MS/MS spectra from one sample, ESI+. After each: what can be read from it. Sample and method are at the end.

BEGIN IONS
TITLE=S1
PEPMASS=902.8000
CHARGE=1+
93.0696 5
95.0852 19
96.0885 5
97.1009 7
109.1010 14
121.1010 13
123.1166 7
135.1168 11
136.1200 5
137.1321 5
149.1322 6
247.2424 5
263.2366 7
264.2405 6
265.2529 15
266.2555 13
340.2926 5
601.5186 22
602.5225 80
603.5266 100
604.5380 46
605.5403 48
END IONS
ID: Low-mass fragments fit 135.1168 C10H15+, 121.1010 C9H13+, 109.1010 C8H13+, 97.1009 C7H13+, 95.0852 C7H11+. No confident formula. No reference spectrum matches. Retention time: 27.6 min.

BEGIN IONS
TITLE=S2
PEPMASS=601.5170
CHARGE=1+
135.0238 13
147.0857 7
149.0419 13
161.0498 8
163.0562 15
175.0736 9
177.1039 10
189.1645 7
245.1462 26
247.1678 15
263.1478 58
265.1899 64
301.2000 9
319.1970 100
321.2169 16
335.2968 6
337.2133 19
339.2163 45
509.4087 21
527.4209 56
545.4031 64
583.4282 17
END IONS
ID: Ion formula probably C39H69O4+. This scan alone may not settle the call. Much of the strong signal is not assigned to this ion. Retention time: 27.6 min.

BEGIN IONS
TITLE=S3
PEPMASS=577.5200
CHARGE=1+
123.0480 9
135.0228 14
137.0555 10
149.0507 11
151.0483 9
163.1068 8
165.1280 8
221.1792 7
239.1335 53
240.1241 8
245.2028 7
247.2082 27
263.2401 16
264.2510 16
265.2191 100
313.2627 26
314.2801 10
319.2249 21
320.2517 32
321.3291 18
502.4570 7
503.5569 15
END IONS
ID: Ion formula probably C37H69O4+. This scan alone may not settle the call. Much of the strong signal is not assigned to this ion. Retention time: 27.7 min.

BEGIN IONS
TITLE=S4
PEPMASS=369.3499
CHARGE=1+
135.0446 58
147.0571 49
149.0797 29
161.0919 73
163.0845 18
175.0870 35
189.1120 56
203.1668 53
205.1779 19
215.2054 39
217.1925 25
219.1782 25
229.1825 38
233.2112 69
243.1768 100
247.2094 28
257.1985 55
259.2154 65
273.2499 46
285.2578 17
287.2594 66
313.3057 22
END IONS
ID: The ion is C27H45+. This scan alone may not settle the call. Much of the strong signal is not assigned to this ion. Retention time: 27.7 min.

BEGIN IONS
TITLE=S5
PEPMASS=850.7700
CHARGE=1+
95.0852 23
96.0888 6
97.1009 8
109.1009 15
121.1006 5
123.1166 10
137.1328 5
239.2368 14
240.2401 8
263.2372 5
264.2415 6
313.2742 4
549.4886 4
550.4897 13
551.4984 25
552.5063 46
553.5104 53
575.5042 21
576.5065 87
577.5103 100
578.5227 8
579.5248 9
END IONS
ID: Ion formula probably C53H102NO6+. What was isolated is the M+2 isotope of that ion. Retention time: 27.7 min.

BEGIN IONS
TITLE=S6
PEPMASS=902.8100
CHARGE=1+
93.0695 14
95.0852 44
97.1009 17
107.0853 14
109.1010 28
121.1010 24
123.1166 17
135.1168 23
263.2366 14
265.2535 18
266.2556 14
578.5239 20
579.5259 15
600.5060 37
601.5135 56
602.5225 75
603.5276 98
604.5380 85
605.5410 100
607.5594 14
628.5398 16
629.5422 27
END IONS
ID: The ion is C57H108NO6+. This scan alone may not settle the call. Retention time: 27.8 min.

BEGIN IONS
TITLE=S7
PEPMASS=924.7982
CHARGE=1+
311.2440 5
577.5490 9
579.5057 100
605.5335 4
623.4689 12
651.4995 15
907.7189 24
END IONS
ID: The ion is C59H106NO6+. Retention time: 27.8 min.

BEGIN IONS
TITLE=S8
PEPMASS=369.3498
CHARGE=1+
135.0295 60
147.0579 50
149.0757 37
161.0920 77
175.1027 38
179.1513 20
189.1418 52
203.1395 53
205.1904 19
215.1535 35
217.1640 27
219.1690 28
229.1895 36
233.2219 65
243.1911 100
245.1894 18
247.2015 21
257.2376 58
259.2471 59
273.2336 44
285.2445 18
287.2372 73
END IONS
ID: The ion is C27H45+. This scan alone may not settle the call. Much of the strong signal is not assigned to this ion. Retention time: 27.8 min.

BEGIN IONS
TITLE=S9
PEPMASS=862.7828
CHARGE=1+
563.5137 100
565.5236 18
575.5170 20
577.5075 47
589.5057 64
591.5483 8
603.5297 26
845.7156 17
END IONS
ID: The ion is C54H104NO6+. Retention time: 27.8 min.

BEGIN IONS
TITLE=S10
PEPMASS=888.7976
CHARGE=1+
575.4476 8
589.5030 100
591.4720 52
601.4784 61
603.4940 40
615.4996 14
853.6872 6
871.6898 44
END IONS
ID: Ion formula probably C56H106NO6+. This scan alone may not settle the call. Much of the strong signal is not assigned to this ion. Retention time: 27.8 min.

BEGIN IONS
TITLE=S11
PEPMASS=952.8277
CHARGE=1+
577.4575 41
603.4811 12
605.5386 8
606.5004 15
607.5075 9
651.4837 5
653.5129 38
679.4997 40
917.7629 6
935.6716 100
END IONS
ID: Ion formula probably C61H110NO6+. This scan alone may not settle the call. Much of the strong signal is not assigned to this ion. Retention time: 27.8 min.

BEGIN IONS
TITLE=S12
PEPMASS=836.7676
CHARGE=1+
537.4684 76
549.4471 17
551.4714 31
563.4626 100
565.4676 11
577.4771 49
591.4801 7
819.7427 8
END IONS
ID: Ion formula probably C52H102NO6+. This scan alone may not settle the call. Much of the strong signal is not assigned to this ion. Retention time: 27.9 min.

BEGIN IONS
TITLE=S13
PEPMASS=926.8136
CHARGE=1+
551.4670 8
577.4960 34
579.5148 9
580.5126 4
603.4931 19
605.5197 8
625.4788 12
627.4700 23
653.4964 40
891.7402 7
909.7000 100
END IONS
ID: Ion formula probably C59H108NO6+. Much of the strong signal is not assigned to this ion. Retention time: 27.9 min.

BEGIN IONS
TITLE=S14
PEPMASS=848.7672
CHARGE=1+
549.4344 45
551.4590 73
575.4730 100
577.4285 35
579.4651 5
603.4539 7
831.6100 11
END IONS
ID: Ion formula probably C53H102NO6+. Much of the strong signal is not assigned to this ion. Retention time: 27.9 min.

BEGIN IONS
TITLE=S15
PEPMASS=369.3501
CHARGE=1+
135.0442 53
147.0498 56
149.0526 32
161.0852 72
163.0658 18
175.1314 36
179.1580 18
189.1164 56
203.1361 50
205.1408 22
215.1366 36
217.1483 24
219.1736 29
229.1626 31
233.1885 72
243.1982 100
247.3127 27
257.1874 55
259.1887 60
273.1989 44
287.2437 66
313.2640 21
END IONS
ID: The ion is C27H45+. This scan alone may not settle the call. Much of the strong signal is not assigned to this ion. Retention time: 28.0 min.

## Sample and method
Species: Homo sapiens
Instrument: LTQ Velos ETD
Method: LC-MS/MS lipidomics positive mode
Material: blood plasma
Clinical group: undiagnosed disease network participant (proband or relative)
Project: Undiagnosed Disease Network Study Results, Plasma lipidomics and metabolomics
